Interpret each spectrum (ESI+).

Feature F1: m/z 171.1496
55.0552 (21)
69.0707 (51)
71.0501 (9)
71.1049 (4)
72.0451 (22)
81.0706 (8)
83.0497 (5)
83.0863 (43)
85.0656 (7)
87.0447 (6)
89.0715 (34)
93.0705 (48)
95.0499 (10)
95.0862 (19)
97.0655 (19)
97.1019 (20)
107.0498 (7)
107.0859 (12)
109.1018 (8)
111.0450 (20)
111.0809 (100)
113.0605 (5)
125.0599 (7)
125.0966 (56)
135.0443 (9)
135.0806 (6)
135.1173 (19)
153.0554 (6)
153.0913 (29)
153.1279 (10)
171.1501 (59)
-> Ion formula probably C9H19N2O+. This spectrum alone may not be enough to confirm it. RT = 17.7 min.
Structure candidates for C9H18N2O [M+H]+, most likely first: 3-Cyclohexyl-1,1-dimethylurea, CN(C)C(=O)NC1CCCCC1: 0.14 | not listed: 0.86
Peaks: 55.0552 = C4H7+ loss of C5H12N2O | 69.0707 = C5H9+ loss of C4H10N2O | 71.0501 = C4H7O+ loss of C5H12N2 | 72.0451 = C3H6NO+ loss of C6H13N | 81.0706 = C6H9+ loss of C3H10N2O | 83.0497 = C5H7O+ loss of C4H12N2 | 83.0863 = C6H11+ loss of C3H8N2O | 85.0656 = C5H9O+ loss of C4H10N2 | 89.0715 = C3H9N2O+ loss of C6H10 | 93.0705 = C7H9+ loss of C2H10N2O | 95.0862 = C7H11+ loss of C2H8N2O | 97.0655 = C6H9O+ loss of C3H10N2 | 97.1019 = C7H13+ loss of C2H6N2O | 107.0859 = C8H11+ loss of CH8N2O | 109.1018 = C8H13+ loss of CH6N2O | 111.0809 = C7H11O+ loss of C2H8N2 | 125.0966 = C8H13O+ loss of CH6N2 | 171.1501 = C9H19N2O+ (precursor)

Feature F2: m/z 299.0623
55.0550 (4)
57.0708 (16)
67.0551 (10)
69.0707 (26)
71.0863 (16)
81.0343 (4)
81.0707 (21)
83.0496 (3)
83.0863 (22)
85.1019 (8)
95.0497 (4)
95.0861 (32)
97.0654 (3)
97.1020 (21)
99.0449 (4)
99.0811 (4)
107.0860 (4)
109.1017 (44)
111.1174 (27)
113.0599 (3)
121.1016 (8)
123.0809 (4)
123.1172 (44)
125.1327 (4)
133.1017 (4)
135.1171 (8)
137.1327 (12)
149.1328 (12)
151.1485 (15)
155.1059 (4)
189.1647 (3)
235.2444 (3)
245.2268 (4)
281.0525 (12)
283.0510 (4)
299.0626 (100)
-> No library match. Formula: undetermined. Mass differences fit H2O to 281.0525. Fragments with one fitting formula: 99.0449 C5H7O2+, 97.1020 C7H13+, 97.0654 C6H9O+, 95.0861 C7H11+, 95.0497 C6H7O+, 85.1019 C6H13+, 83.0863 C6H11+, 83.0496 C5H7O+, 81.0707 C6H9+, 81.0343 C5H5O+, 71.0863 C5H11+, 69.0707 C5H9+, 67.0551 C5H7+, 57.0708 C4H9+, 55.0550 C4H7+. RT = 17.8 min

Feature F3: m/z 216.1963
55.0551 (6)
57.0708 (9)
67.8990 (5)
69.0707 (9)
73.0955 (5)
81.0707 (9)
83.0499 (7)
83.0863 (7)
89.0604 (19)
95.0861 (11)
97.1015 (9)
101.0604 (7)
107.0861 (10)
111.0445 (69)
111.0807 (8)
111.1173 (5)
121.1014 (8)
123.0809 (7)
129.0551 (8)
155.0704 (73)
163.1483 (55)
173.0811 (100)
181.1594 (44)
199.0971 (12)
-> Likely formula C12H22O2 ([M+NH4]+, ion C12H26NO2+). RT = 17.8 min

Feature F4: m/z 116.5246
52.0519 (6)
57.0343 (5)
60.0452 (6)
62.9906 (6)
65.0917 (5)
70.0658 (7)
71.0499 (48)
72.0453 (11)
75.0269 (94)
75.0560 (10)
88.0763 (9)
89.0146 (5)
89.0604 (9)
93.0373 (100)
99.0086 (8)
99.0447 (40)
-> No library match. Formula: undetermined. RT = 17.8 min

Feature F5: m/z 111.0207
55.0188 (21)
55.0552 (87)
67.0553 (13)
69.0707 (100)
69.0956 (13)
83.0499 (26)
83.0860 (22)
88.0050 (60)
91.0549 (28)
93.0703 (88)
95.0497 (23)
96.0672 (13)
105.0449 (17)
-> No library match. Formula: undetermined. Fragments with one fitting formula: 55.0188 C3H3O+. RT = 17.8 min

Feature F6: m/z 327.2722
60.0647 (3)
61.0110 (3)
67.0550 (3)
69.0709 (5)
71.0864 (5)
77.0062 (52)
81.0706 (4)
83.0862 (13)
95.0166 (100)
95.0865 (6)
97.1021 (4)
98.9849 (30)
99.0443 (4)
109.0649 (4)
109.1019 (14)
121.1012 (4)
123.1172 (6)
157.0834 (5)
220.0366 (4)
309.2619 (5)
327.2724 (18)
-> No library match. Formula: undetermined. Fragments with one fitting formula: 123.1172 C9H15+, 109.1019 C8H13+, 95.0865 C7H11+, 83.0862 C6H11+, 71.0864 C5H11+, 69.0709 C5H9+. RT = 17.8 min

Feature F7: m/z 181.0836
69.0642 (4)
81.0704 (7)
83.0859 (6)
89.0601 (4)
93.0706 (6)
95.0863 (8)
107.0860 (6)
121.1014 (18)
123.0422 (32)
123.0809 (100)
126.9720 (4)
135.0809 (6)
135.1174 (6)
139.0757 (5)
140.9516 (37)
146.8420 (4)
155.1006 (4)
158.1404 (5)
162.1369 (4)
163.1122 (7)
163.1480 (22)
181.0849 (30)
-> Ion formula probably C8H14NaO3+. This spectrum alone may not be enough to confirm it. RT = 17.8 min.
Peaks: 81.0704 = C6H9+ loss of C2H5NaO3 | 83.0859 = C6H11+ loss of C2H3NaO3 | 93.0706 = C7H9+ loss of CH5NaO3 | 95.0863 = C7H11+ loss of CH3NaO3 | 107.0860 = C8H11+ loss of H3NaO3 | 123.0422 = C5H8NaO2+ loss of C3H6O | 139.0757 = C8H11O2+ loss of H3NaO | 181.0849 = C8H14NaO3+ (precursor)

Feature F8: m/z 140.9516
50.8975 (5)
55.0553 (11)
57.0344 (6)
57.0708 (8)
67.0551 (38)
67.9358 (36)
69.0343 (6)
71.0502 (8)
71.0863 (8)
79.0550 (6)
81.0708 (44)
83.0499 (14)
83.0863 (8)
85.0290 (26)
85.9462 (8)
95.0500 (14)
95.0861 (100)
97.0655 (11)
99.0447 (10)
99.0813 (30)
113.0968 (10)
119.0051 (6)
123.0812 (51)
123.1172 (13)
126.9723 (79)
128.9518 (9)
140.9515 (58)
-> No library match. Formula: undetermined. RT = 17.9 min

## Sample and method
Source given for the study: C57BL/6
MS platform: Q-Exactive
Study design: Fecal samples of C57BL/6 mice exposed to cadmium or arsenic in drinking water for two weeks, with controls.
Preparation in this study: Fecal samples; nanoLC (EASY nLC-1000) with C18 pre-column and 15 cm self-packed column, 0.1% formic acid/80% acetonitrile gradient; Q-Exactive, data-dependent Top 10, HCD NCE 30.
Method: nanoLC Q-Exactive positive DDA
Study: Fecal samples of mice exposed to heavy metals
